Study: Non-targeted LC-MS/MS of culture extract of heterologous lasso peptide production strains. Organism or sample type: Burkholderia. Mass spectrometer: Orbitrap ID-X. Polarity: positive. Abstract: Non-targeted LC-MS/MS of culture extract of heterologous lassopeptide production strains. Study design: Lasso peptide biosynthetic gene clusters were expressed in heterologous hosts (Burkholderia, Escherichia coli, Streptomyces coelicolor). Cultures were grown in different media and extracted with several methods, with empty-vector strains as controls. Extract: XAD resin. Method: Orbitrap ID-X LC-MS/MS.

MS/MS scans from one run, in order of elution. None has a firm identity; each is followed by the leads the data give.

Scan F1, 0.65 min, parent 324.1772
163.1080:999[C6H15N2O3+ (loss of C6H11NO4)] 162.0764:218[C6H12NO4+ (loss of C6H14N2O3)] 84.0445:146[C4H6NO+] 145.0974:120[C6H13N2O2+ (loss of C6H13NO5)] 144.0658:118[C6H10NO3+ (loss of C6H16N2O4)] 205.1189:87[C8H17N2O4+ (loss of C4H9NO3)] 102.0551:71[C4H8NO2+] 187.1082:62[C8H15N2O3+ (loss of C4H11NO4)] 115.0392:57[C5H7O3+] 68.0496:56[C4H6N+] 85.0285:51[C4H5O2+]
Interpretation: C12H26N3O7+; most likely C12H25N3O7 as [M+H]+. No structure assigned. Likely class: Organooxygen compounds. (p = 0.99).
Structure candidates for C12H25N3O7 [M+H]+, most likely first: 4-O-(6-Amino-6-deoxy-glucopyranosyl)-2-deoxy-streptamine, NCC1OC(OC2C(N)CC(N)C(O)C2O)C(O)C(O)C1O: 27%; Paromamine, NC1CC(N)C(OC2OC(CO)C(O)C(O)C2N)C(O)C1O: 21%; Tobramycin, fragment AB or degraded, NC1CC(N)C(OC2OC(CO)C(O)C(N)C2O)C(O)C1O: 10%; other: 42%

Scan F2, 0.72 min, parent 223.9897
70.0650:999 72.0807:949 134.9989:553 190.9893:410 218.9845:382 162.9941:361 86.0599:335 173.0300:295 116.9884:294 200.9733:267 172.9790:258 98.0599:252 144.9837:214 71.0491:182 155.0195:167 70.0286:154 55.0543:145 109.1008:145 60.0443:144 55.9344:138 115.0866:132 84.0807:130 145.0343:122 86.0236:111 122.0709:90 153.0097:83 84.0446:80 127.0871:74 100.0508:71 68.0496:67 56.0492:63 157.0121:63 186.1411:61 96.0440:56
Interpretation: Not annotated.

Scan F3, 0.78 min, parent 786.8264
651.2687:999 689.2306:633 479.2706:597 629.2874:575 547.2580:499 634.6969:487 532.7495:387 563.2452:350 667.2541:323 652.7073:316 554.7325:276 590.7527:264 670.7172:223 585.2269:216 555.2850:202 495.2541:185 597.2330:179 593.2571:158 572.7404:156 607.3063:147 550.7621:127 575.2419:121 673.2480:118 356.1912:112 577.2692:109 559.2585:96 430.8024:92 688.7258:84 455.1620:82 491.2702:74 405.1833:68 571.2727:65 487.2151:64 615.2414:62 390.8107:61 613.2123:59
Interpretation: Reads as salt cluster ion (C11H7O18F6Na9K+). A better scan would help confirm this. (p = 0.89)

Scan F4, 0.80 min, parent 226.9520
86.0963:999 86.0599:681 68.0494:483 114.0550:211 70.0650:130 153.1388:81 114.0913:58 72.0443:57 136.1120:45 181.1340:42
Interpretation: Unknown.

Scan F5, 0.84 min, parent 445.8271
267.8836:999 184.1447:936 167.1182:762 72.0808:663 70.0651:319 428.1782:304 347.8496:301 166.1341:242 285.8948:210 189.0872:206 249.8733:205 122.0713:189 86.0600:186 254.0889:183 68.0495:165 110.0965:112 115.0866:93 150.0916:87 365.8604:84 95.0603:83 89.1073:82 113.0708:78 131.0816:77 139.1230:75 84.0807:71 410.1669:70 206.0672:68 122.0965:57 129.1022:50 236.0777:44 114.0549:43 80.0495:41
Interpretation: Likely inorganic or metal-containing ion. A better scan would help confirm this. (p = 0.78)

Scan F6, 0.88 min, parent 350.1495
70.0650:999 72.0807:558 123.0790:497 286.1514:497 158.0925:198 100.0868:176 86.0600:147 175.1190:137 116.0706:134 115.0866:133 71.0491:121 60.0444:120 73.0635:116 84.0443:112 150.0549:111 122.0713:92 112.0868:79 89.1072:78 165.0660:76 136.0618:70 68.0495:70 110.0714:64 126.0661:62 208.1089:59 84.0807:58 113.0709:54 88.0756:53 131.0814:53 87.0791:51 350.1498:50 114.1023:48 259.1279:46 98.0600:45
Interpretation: Tentative formulas, best first: C12H24N5O5S+, score 0.16. By mass alone: 158.0925 C6H12N3O2+, 136.0618 C5H6N5+, 131.0814 C5H11N2O2+, 126.0661 C5H8N3O+, 122.0713 C6H8N3+, 116.0706 C5H10NO2+, 115.0866 C5H11N2O+, 113.0709 C5H9N2O+, 112.0868 C5H10N3+, 110.0714 C5H8N3+, 100.0868 C4H10N3+, 89.1072 C4H13N2+, 88.0756 C4H10NO+, 86.0600 C4H8NO+, 84.0807 C5H10N+, 84.0443 C4H6NO+, 72.0807 C4H10N+, 71.0491 C4H7O+, 70.0650 C4H8N+, 68.0495 C4H6N+, 60.0444 C2H6NO+. Often a marker: 70.0650 (proline immonium); isomers are possible.

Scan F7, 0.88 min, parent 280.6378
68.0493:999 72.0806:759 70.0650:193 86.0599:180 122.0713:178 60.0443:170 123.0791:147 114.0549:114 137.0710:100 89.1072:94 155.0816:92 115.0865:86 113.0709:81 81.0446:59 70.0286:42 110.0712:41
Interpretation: By mass alone: 72.0806 C4H10N+, 70.0650 C4H8N+, 68.0493 C4H6N+, 60.0443 C2H6NO+. Often a marker: 70.0650 (proline immonium); isomers are possible.

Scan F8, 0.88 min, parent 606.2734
560.2676:999[C22H38N7O10+ (loss of CH2O2)] 588.2630:732[C23H38N7O11+ (loss of H2O)] 606.2733:609[C23H40N7O12+ (precursor)] 89.1071:441[C4H13N2+] 334.2088:440[C13H28N5O5+] 247.1768:351[C10H23N4O3+] 86.0599:315[C4H8NO+] 227.0664:285[C9H11N2O5+] 472.1676:255[C18H26N5O10+ (loss of C5H14N2O2)] 296.0883:247 184.1445:226[C9H18N3O+] 199.0713:175[C8H11N2O4+] 209.0558:156[C9H9N2O4+] 113.0708:151[C5H9N2O+] 331.1251:142 313.1148:134[C12H17N4O6+] 117.1021:133[C5H13N2O+] 570.2523:130[C23H36N7O10+ (loss of 2 H2O)] 454.1577:120[C20H26N2O10+•] 542.2564:113[C22H36N7O9+ (loss of CH2O2 + H2O)] 218.1137:107[C8H16N3O4+] 155.0813:103[C7H11N2O2+] 278.0780:103 167.1180:103[C9H15N2O+] 114.0548:95[C5H8NO2+] 246.1085:94[C9H16N3O5+] 131.0814:91[C5H11N2O2+] 314.0988:82 444.1730:80[C17H26N5O9+ (loss of C6H14N2O3)] 229.1664:74[C10H21N4O2+] 268.0934:71 295.1041:66[C12H15N4O5+] 426.1629:65[C17H24N5O8+ (loss of C6H16N2O4)] 200.1394:59[C9H18N3O2+] 200.1029:57[C8H14N3O3+] 306.0724:52
Interpretation: C23H40N7O12+; most likely C23H39N7O12 as [M+H]+. No structure assigned. (p = 0.82).
Structure candidates for C23H39N7O12 [M+H]+, most likely first: NCCCCNC(=O)C(CCCN(O)C=O)NC(=O)C(CO)NC(=O)C(NC(=O)C(CCC=O)NC=O)C(O)C(=O)O (in silico): 14%; other: 86%

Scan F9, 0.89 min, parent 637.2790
637.2777:999[C23H41N8O13+ (precursor)] 86.0598:440[C4H8NO+] 89.1071:335[C4H13N2+] 113.0707:205[C5H9N2O+] 247.1764:203[C10H23N4O3+] 334.2083:164[C13H28N5O5+] 131.0813:103[C5H11N2O2+] 345.1038:96 373.0996:72[C13H17N4O9+] 104.0340:72[C3H6NO3+] 355.0885:65 363.1140:56 173.0556:49[C6H9N2O4+] 114.0546:47[C5H8NO2+] 619.2685:47[C23H39N8O12+ (loss of H2O)] 200.1028:45[C8H14N3O3+] 229.1661:43[C10H21N4O2+] 200.1393:42[C9H18N3O2+] 159.0762:38[C6H11N2O3+] 246.1083:35[C9H16N3O5+] 184.1442:33[C9H18N3O+] 286.0673:31 145.0607:29[C5H9N2O3+] 165.0293:28[C7H5N2O3+] 390.1267:28[C13H20N5O9+] 218.1138:28[C8H16N3O4+] 337.0781:28 212.1393:28[C10H18N3O2+] 391.1097:27[C13H19N4O10+] 316.1984:27[C13H26N5O4+] 327.0944:23 167.1178:22[C9H15N2O+] 183.0402:22[C7H7N2O4+] 304.0779:22 191.0662:21[C6H11N2O5+] 359.1195:20
Interpretation: [M+H]+ of C23H40N8O13; a weak lead is Malleobactin A, NCCCCNC(=O)C(CCCN(O)C=O)NC(=O)C(CO)NC(=O)C(NC(=O)C(CCC[N+](=O)[O-])NC=O)C(O)C(=O)O or something close to it. (p = 0.52).
Structure candidates for C23H40N8O13 [M+H]+, most likely first: Malleobactin A, NCCCCNC(=O)C(CCCN(O)C=O)NC(=O)C(CO)NC(=O)C(NC(=O)C(CCC[N+](=O)[O-])NC=O)C(O)C(=O)O: 37%; other: 63%

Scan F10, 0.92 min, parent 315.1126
122.0713:999[C6H8N3+ (loss of C6H11NO4S)] 139.0979:338[C6H11N4+ (loss of C6H8O4S)] 251.0964:275[C11H15N4OS+ (loss of CH2O2 + H2O)] 210.0699:249[C9H12N3OS+ (loss of C3H7NO3)] 131.0162:145[C5H7O2S+ (loss of C7H12N4O2)] 167.0930:116[C7H11N4O+ (loss of C5H8O3S)] 81.0447:109[C4H5N2+] 220.0783:77 138.0663:67[C6H8N3O+ (loss of C6H11NO3S)] 140.0819:58[C6H10N3O+ (loss of C6H9NO3S)] 269.1073:45[C11H17N4O2S+ (loss of CH2O2)] 123.0791:42 192.0592:42[C9H10N3S+ (loss of C3H9NO4)]
Interpretation: Best ion formula, uncertain: C12H19N4O4S+. (p = 0.64).
Structure candidates for C12H18N4O4S [M+H]+, most likely first: CC(=C(CCO)S(=O)O)N(C=O)Cc1cnc(C)nc1N: 12%; other: 88%

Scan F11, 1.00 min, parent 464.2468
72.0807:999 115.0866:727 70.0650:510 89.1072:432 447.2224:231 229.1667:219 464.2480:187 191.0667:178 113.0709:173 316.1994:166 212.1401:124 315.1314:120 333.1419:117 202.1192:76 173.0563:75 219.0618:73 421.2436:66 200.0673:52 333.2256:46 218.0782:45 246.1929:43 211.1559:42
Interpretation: By mass alone: 115.0866 C5H11N2O+, 113.0709 C5H9N2O+, 89.1072 C4H13N2+, 72.0807 C4H10N+, 70.0650 C4H8N+. Often a marker: 70.0650 (proline immonium); isomers are possible.

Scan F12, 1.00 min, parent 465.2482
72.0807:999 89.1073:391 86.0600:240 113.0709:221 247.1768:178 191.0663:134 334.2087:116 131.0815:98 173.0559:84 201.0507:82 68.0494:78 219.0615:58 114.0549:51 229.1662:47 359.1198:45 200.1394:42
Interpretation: By mass alone: 173.0559 C6H9N2O4+, 131.0815 C5H11N2O2+, 114.0549 C5H8NO2+, 113.0709 C5H9N2O+, 89.1073 C4H13N2+, 86.0600 C4H8NO+, 72.0807 C4H10N+, 68.0494 C4H6N+.

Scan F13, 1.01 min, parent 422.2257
72.0806:999[C4H10N+] 89.1072:408[C4H13N2+] 191.0662:275[C6H11N2O5+] 422.2245:145[C16H32N5O8+ (precursor)] 71.0490:140[C4H7O+] 204.1708:110[C9H22N3O2+] 219.0613:108[C7H11N2O6+] 173.0558:104[C6H9N2O4+] 116.0705:85[C5H10NO2+] 201.0507:77[C7H9N2O5+] 291.2030:73[C12H27N4O4+ (loss of C4H5NO4)] 203.1026:55[C8H15N2O4+] 185.0920:50[C8H13N2O3+] 186.1601:48[C9H20N3O+] 88.0755:47[C4H10NO+] 146.0446:47[C5H8NO4+]
Interpretation: C16H32N5O8+; most likely C16H31N5O8 as [M+H]+. No structure assigned. (p = 0.84)

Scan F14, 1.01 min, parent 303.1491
86.0598:999[C4H8NO+] 72.0805:948[C4H10N+] 131.0814:312[C5H11N2O2+ (loss of C7H12N2OS)] 114.0548:250[C5H8NO2+ (loss of C7H15N3OS)] 70.0649:210[C4H8N+] 113.0707:180[C5H9N2O+ (loss of C7H14N2O2S)] 68.0492:123[C4H6N+] 89.1071:112[C4H13N2+] 60.0442:75[C2H6NO+] 200.1032:72[C8H14N3O3+ (loss of C4H9NS)] 69.0333:48[C4H5O+] 152.0818:46[C7H10N3O+ (loss of C5H13NO2S)] 272.0885:44 112.0867:43[C5H10N3+ (loss of C7H13NO3S)] 97.0758:40[C5H9N2+]
Interpretation: Best ion formula, uncertain: C12H23N4O3S+. (p = 0.56)

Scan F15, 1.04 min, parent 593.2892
184.1446:999[C9H18N3O+] 167.1180:290[C9H15N2O+] 593.2884:220[C22H41N8O11+ (precursor)] 131.0815:162[C5H11N2O2+] 159.0764:152[C6H11N2O3+] 89.1072:149[C4H13N2+] 272.0883:109 435.2201:104[C16H31N6O8+ (loss of C6H10N2O3)] 271.1768:85[C12H23N4O3+] 304.1981:79[C12H26N5O4+] 191.0665:75[C6H11N2O5+]
Interpretation: Best ion formula, uncertain: C22H41N8O11+. (p = 0.76)

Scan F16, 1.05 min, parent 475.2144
72.0806:999[C4H10N+] 86.0598:577[C4H8NO+] 89.1071:325[C4H13N2+] 475.2144:248[C18H31N6O9+ (precursor)] 113.0708:186[C5H9N2O+] 131.0814:129[C5H11N2O2+] 247.1767:82[C10H23N4O3+] 68.0493:71[C4H6N+] 114.0548:68[C5H8NO2+] 334.2083:42[C13H28N5O5+ (loss of C5H3NO4)] 159.0763:41[C6H11N2O3+]
Interpretation: Best ion formula, uncertain: C18H31N6O9+. (p = 0.53)
